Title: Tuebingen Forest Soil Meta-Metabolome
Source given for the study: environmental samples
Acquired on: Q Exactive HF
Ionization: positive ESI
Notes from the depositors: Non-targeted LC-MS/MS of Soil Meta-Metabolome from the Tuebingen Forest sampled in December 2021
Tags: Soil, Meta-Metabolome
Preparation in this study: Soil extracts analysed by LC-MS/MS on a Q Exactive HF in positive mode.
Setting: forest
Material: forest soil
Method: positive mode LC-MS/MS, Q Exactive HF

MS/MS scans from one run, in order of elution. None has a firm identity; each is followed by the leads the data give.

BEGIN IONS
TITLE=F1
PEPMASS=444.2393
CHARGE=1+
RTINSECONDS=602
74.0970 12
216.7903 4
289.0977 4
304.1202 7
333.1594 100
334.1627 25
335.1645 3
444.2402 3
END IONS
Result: By mass alone: 74.0970 C4H12N+. Formula: undetermined. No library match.

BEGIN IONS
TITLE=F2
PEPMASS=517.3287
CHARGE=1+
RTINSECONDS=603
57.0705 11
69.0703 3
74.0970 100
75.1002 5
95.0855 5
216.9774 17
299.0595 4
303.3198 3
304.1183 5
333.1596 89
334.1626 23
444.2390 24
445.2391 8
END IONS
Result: Tentative composition C32H46NaO4+. Another ion of the same compound would help confirm this. Some main peaks are unassigned, so the spectrum may be mixed.

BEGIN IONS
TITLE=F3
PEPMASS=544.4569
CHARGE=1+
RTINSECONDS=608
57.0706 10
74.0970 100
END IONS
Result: By mass alone: 74.0970 C4H12N+. Ranked ion formulas (unconfirmed): C31H62NO6+ (score 0.80, explains 64%). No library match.
